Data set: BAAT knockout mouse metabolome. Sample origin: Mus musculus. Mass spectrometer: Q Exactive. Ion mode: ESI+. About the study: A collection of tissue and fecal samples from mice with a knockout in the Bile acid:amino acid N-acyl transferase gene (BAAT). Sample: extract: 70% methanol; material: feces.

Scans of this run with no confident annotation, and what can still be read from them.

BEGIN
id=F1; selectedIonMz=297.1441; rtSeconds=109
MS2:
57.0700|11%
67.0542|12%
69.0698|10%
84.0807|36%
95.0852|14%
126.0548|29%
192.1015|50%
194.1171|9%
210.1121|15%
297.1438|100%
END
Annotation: Ion C14H21N2O5+, likely [M+H]+ of C14H20N2O5; structure open. This scan alone may not settle the call. Confidence 0.87.
Candidates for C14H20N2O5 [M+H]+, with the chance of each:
CC(=O)NC(CCCCn1cc(O)c(=O)cc1C)C(=O)O (in silico), p=0.09
CC(=O)NC(CCCCn1ccc(=O)c(O)c1C)C(=O)O (in silico), p=0.06
not listed, p=0.85

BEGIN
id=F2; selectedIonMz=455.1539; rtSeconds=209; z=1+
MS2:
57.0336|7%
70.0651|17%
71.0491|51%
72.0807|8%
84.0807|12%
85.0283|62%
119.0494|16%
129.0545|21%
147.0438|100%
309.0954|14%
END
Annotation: Neutral losses: C6H10O4 to 309.0954. Small ions: 129.0545 C6H9O3+, 85.0283 C4H5O2+, 84.0807 C5H10N+, 72.0807 C4H10N+, 71.0491 C4H7O+, 70.0651 C4H8N+, 57.0336 C3H5O+. Commonly read as 70.0651 (proline immonium), though other structures fit.

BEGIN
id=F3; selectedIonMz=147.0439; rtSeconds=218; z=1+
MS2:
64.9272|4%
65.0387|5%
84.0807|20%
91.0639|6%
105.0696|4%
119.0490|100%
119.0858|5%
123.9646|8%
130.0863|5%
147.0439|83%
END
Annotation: Neutral losses: CO to 119.0490. Small ions: 84.0807 C5H10N+, 65.0387 C5H5+. Commonly read as 84.0807 (lysine or pipecolate immonium), though other structures fit.

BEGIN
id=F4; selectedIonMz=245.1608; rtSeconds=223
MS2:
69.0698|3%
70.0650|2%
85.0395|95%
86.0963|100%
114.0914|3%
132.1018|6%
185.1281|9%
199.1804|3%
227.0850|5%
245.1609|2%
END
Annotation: Ion C10H21N4O3+, likely [M+H]+ of C10H20N4O3; structure open. This scan alone may not settle the call. Confidence 0.78.
Candidates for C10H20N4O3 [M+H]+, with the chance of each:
CCC(C)C(NC(=O)CN(C)C(=N)N)C(=O)O, p=0.08
CC(C)CC(NC(=O)CN(C)C(=N)N)C(=O)O, p=0.07
not listed, p=0.85

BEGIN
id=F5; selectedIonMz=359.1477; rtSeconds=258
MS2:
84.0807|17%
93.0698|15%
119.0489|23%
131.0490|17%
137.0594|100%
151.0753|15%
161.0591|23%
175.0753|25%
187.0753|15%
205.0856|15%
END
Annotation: Small ions: 151.0753 C9H11O2+, 93.0698 C7H9+, 84.0807 C5H10N+. Commonly read as 84.0807 (lysine or pipecolate immonium), though other structures fit.

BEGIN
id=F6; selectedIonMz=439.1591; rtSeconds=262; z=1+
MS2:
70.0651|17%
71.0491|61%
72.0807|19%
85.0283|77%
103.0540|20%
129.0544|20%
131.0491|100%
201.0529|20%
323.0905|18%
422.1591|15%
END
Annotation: Small ions: 129.0544 C6H9O3+, 103.0540 C8H7+, 85.0283 C4H5O2+, 72.0807 C4H10N+, 71.0491 C4H7O+, 70.0651 C4H8N+. Commonly read as 70.0651 (proline immonium), though other structures fit.

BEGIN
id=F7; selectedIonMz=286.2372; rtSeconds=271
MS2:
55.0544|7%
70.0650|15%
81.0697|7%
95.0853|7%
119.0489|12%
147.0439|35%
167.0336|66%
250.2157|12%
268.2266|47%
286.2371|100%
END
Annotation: Neutral losses: H2O to 268.2266, 2 H2O to 250.2157. Assigned ions: 268.2266 C16H30NO2+, 70.0650 C4H8N+. Ion C16H32NO3+, likely [M+H]+ of C16H31NO3; structure open. Confidence 0.71.
Candidates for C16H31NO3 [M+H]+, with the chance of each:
CC1NC(CCCCCCCCCC(=O)O)CCC1O (in silico), p=0.15
not listed, p=0.85

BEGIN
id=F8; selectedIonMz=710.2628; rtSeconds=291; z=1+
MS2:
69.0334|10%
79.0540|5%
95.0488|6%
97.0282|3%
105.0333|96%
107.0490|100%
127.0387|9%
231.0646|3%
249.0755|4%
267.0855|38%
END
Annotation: Small ions: 127.0387 C6H7O3+, 107.0490 C7H7O+, 95.0488 C6H7O+, 79.0540 C6H7+, 69.0334 C4H5O+. Candidate ion formulas, none certain: C33H44NO16+ (96% of fragment height).

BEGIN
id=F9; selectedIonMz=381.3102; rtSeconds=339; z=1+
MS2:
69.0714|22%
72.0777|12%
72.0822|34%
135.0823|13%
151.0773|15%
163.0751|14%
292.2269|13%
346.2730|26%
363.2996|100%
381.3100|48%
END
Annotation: Neutral losses: H2O to 363.2996, H2O + NH3 to 346.2730. Ion C22H41N2O3+, likely [M+H]+ of C22H40N2O3; structure open. This scan alone may not settle the call. Confidence 0.83.

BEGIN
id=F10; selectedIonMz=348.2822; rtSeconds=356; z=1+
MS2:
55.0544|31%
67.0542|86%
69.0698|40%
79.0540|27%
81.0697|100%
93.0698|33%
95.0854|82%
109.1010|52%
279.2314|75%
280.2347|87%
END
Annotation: Ion C19H39O5+, likely [M+H]+ of C19H38O5; structure open. The selected precursor is its M+1 isotope peak. Confidence 0.78.

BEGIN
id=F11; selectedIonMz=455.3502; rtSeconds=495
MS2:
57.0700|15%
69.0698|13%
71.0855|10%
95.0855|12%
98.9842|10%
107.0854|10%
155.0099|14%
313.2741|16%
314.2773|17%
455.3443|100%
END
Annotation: Small ions: 107.0854 C8H11+, 95.0855 C7H11+, 71.0855 C5H11+, 69.0698 C5H9+, 57.0700 C4H9+.

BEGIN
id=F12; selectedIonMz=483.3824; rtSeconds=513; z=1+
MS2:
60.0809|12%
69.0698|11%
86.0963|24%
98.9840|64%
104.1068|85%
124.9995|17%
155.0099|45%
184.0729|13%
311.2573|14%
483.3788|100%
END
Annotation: Small ions: 104.1068 C5H14NO+, 86.0963 C5H12N+, 69.0698 C5H9+, 60.0809 C3H10N+. Commonly read as 104.1068 (choline), though other structures fit.
